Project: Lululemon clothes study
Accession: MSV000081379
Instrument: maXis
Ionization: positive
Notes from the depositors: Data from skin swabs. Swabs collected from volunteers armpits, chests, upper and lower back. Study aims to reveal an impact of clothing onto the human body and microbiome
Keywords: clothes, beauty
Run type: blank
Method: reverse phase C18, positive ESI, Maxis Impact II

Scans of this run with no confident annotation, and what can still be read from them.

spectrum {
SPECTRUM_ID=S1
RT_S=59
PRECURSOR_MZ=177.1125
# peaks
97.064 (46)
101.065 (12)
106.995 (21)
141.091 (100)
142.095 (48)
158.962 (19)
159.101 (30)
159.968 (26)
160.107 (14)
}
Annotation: Losses from the precursor: H2O to 159.101, 2 H2O to 141.091. C8H17O4+; most likely C8H16O4 as [M+H]+. No structure assigned. A better scan would help confirm this.

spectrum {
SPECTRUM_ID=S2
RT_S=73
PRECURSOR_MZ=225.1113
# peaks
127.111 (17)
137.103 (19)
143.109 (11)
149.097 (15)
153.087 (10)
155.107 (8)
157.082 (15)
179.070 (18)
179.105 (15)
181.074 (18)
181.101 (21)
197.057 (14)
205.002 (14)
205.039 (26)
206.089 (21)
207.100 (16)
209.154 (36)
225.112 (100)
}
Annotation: Losses from the precursor: H2O to 207.100, CH2O2 to 179.105, C2H6O to 179.070. Ion formula probably C12H17O4+. The call may need more than this one scan.

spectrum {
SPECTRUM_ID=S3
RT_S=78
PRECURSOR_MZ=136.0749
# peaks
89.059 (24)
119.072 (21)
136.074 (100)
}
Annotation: Ion formula probably C6H11NNaO+. Another ion of the same compound would help confirm this.

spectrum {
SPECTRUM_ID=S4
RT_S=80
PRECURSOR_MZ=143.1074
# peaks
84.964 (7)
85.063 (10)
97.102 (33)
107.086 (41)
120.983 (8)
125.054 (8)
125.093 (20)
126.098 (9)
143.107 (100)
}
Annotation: Losses from the precursor: 2 H2O to 107.086, CH2O2 to 97.102. C8H15O2+; most likely C8H14O2 as [M+H]+. No structure assigned. A better scan would help confirm this.
Candidates for C8H14O2 [M+H]+, with the chance of each: CCCC1CCCC(=O)O1 (31%); 4-butyl-2-methylidene-1,3-dioxolane, C=C1OCC(CCCC)O1 (8%); 3-ethyl-4-methyloxan-2-one, CCC1C(=O)OCCC1C (5%); none of these (56%)

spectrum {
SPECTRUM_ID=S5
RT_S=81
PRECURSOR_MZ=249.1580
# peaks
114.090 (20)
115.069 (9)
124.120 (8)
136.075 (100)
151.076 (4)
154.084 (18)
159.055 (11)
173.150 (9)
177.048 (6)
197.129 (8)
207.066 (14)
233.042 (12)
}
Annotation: The ion is C12H22N2NaO2+. A better scan would help confirm this.

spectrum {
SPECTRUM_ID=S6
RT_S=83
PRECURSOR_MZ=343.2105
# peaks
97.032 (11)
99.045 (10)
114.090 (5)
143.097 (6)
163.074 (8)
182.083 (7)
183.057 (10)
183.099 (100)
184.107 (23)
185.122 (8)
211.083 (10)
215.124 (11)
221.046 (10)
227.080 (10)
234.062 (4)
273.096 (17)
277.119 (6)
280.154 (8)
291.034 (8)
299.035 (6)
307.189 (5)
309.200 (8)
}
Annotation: The ion is C16H32NaO6+. A better scan would help confirm this.

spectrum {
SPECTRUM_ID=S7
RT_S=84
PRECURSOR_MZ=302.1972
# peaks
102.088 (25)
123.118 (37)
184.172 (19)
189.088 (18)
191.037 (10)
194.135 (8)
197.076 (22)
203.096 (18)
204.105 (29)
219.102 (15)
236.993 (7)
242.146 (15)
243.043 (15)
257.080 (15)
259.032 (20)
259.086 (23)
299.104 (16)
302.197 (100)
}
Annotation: Ion formula probably C15H28NO5+. A better scan would help confirm this.

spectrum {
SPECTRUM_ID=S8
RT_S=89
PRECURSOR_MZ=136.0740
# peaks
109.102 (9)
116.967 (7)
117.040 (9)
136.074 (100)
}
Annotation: Ion formula probably C6H11NNaO+. A better scan would help confirm this.

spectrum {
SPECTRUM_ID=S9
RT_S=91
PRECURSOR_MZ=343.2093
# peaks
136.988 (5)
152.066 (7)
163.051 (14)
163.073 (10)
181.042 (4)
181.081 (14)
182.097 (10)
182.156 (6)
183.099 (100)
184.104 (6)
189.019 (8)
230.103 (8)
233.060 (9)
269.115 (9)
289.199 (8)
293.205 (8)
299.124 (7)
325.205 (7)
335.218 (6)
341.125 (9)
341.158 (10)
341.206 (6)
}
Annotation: The ion is C16H32NaO6+. A better scan would help confirm this.

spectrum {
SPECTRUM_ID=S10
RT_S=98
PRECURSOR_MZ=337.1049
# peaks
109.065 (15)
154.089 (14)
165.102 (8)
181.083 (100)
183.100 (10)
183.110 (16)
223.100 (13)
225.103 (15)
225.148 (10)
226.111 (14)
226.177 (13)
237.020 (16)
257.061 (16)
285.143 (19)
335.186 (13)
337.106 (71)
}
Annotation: Ion formula probably C18H18NaO5+. Another ion of the same compound would help confirm this.

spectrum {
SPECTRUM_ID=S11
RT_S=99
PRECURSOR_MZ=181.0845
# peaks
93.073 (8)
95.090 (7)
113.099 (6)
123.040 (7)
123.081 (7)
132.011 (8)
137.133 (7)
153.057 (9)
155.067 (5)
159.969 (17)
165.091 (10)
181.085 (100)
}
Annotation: Ion formula probably C8H14NaO3+. Another ion of the same compound would help confirm this.

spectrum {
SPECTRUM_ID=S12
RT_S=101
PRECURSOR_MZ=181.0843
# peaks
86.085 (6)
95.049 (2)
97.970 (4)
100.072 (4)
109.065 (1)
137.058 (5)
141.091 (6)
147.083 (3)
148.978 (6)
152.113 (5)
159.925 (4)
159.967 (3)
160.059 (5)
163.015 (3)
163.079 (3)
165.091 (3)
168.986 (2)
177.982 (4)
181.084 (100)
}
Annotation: The ion is C8H14NaO3+. Another ion of the same compound would help confirm this.

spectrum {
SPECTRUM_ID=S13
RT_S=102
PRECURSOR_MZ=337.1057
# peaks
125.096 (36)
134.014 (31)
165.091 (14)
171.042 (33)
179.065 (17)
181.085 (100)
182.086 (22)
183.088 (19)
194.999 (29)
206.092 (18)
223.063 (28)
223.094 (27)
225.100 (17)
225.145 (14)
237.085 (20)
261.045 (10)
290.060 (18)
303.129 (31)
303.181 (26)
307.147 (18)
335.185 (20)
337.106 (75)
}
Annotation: Ion formula probably C18H18NaO5+. Another ion of the same compound would help confirm this.

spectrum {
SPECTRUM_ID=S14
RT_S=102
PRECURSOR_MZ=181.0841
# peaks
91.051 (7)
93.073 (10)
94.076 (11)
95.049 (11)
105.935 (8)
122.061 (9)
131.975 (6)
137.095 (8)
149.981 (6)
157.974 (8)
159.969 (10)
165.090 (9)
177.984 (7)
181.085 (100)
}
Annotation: Losses from the precursor: CO2 to 137.095. Ion formula probably C8H14NaO3+. Another ion of the same compound would help confirm this.

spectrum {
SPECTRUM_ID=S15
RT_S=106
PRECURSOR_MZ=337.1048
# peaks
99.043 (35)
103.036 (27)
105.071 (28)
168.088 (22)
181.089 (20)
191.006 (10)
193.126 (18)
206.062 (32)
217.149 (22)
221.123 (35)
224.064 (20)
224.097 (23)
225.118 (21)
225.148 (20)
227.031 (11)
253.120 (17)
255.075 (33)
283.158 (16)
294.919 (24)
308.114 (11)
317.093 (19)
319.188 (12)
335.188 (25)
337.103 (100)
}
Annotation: Ion formula probably C18H18NaO5+. Another ion of the same compound would help confirm this. Much of the strong signal is not assigned to this ion.

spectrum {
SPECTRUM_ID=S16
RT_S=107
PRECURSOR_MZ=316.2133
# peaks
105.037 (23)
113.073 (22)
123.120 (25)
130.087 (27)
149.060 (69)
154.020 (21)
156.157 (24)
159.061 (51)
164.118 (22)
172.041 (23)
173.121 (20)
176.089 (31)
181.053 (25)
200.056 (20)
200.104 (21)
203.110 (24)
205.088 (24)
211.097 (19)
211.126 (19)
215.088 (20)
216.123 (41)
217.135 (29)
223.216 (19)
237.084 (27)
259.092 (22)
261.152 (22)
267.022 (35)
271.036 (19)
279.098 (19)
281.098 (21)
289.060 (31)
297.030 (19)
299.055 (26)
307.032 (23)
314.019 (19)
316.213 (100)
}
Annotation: Ion formula probably C16H30NO5+. A better scan would help confirm this. Much of the strong signal is not assigned to this ion.
